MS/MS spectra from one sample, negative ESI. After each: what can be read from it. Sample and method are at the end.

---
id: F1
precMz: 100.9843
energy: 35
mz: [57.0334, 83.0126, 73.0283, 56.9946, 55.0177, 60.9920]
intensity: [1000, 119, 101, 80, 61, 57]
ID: No formula scored well. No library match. The spectrum may be mixed. It comes off at 156 s.

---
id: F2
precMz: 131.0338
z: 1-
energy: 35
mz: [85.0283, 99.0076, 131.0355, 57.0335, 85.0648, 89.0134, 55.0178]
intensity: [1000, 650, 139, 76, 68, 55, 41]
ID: Ion formula probably C5H7O4-. This ion alone may not settle the call. (p = 0.72). It comes off at 158 s.
Peak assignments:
  99.0076 C4H3O3-
  85.0283 C4H5O2-
  57.0335 C3H5O-
  55.0178 C3H3O-

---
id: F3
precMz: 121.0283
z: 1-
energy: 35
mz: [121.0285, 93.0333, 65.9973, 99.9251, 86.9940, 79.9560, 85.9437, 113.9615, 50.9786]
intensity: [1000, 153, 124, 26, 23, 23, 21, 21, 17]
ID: Ion formula probably C7H5O2-. May be an in-source fragment. It comes off at 165 s.

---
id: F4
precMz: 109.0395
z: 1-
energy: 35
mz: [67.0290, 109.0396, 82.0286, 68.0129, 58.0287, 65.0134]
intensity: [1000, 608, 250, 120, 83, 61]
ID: Precursor loses HCN to 82.0286, C2H2O to 67.0290. Small ions: 68.0129 C3H2NO-, 67.0290 C3H3N2-. No formula scored well. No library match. It comes off at 160 s.

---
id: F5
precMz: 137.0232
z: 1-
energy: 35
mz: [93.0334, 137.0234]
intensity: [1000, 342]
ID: Ion formula probably C7H5O3-. (p = 0.52). It comes off at 155 s.
Peak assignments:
  137.0234 C7H5O3- precursor
  93.0334 C6H5O-
Structure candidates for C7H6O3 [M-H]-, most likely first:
  Salicylic acid, O=C(O)c1ccccc1O: 34%
  something else: 66%

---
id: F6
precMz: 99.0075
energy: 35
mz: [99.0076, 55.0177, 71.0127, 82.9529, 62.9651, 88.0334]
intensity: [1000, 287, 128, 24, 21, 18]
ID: Ion C4H3O3-, likely [M-H]- of C4H4O3; structure open. (p = 0.87). It comes off at 163 s.
Peak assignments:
  99.0076 C4H3O3- precursor
  71.0127 C3H3O2-
  55.0177 C3H3O-
Structure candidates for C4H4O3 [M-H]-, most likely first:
  Succinic anhydride, O=C1CCC(=O)O1: 30%
  3-acetyloxiran-2-one, CC(=O)C1OC1=O: 3%
  something else: 67%

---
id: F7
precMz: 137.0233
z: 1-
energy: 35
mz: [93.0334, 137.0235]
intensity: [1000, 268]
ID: Ion formula probably C7H5O3-. (p = 0.52). It comes off at 166 s.
Peak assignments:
  137.0235 C7H5O3- precursor
  93.0334 C6H5O-

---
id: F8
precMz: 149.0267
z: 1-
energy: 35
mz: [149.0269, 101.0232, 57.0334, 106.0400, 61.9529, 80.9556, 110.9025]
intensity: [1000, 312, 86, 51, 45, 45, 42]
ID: Ion C5H9O3S-, likely [M-H]- of C5H10O3S; structure open. This scan alone may not settle the call. (p = 0.80). It comes off at 165 s.
Peak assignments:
  149.0269 C5H9O3S- precursor
  101.0232 C4H5O3-
  57.0334 C3H5O-
Structure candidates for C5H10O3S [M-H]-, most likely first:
  2-hydroxy-4-(methylthio)butanoate, CSCCC(O)C(=O)O: 35%
  something else: 65%

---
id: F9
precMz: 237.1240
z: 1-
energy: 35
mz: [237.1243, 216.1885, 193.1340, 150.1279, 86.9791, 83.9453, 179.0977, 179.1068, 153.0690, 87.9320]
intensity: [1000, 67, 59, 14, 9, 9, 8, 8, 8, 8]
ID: Composition C12H17N2O3-; not identified further. This scan alone may not settle the call. It comes off at 162 s.

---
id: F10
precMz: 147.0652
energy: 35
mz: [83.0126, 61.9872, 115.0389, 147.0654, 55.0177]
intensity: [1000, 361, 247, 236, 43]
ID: Ion formula probably C6H11O4-. This scan alone may not settle the call. (p = 0.87). It comes off at 155 s.
Peak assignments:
  147.0654 C6H11O4- precursor
  115.0389 C5H7O3-
  83.0126 C4H3O2-
  55.0177 C3H3O-

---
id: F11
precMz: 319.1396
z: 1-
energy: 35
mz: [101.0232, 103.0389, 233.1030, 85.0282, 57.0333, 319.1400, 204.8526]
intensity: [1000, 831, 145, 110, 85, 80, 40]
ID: Small ions: 103.0389 C4H7O3-, 101.0232 C4H5O3-, 57.0333 C3H5O-. No formula scored well. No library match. It comes off at 158 s.

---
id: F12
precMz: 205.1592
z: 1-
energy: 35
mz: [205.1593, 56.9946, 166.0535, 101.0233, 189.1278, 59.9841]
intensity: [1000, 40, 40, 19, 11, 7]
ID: Ion formula probably C14H21O-. May be an in-source fragment. It comes off at 166 s.

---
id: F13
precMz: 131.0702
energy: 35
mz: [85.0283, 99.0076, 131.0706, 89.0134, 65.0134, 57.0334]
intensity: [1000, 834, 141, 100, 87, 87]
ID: Ion formula probably C6H11O3-. (p = 0.88) The spectrum may be mixed. It comes off at 164 s.
Peak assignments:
  131.0706 C6H11O3- precursor
  85.0283 C4H5O2-
  57.0334 C3H5O-

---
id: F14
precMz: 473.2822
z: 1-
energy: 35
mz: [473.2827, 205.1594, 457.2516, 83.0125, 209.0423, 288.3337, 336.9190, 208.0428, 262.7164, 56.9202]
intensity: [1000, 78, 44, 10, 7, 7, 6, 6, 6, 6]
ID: Ion formula probably C28H42O4P-. This scan alone may not settle the call. (p = 0.76). It comes off at 163 s.
Peak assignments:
  473.2827 C28H42O4P- precursor
  205.1594 C14H21O-
Structure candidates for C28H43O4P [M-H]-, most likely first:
  bis(3,5-ditert-butyl-4-hydroxyphenyl)phosphinic acid, CC(C)(C)c1cc(P(=O)(O)c2cc(C(C)(C)C)c(O)c(C(C)(C)C)c2)cc(C(C)(C)C)c1O: 23%
  bis(2,4-ditert-butylphenyl) hydrogen phosphate, CC(C)(C)c1ccc(OP(=O)(O)Oc2ccc(C(C)(C)C)cc2C(C)(C)C)c(C(C)(C)C)c1: 10%
  CC(C)(C)CC(C)(C)c1ccc(OP(=O)(O)Oc2ccc(C(C)(C)CC(C)(C)C)cc2)cc1: 4%
  something else: 63%

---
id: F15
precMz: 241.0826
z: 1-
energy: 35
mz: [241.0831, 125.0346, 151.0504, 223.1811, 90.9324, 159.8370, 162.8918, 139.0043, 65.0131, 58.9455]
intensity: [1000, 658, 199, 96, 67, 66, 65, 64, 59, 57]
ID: Ion C10H13N2O5-, likely [M-H]- of C10H14N2O5; structure open. This scan alone may not settle the call. (p = 0.91). It comes off at 157 s.
Peak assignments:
  241.0831 C10H13N2O5- precursor
  151.0504 C7H7N2O2-
  125.0346 C5H5N2O2-
  65.0131 C3HN2-
Structure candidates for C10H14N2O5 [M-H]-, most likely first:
  Thymidine, Cc1cn(C2CC(O)C(CO)O2)c(=O)[nH]c1=O: 37%
  5-Methyl-3-deoxyuridine, Cc1cn(C2OC(CO)CC2O)c(=O)[nH]c1=O: 12%
  CC(=O)c1cn(C2CC(O)C(CO)O2)c(=O)[nH]1: 5%
  Cc1cn(C2OC(CO)C2CO)c(=O)[nH]c1=O: 5%
  COC1OC(n2cc(C)c(=O)[nH]c2=O)CC1O: 3%
  something else: 38%

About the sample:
Mass spectrometer: Q Exactive
Preparation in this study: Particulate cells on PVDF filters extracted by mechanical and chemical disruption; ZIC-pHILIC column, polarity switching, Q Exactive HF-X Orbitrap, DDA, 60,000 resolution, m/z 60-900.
Run type: standard
Method: HILIC negative mode DDA
Material: standard mix of compounds in water
Sample: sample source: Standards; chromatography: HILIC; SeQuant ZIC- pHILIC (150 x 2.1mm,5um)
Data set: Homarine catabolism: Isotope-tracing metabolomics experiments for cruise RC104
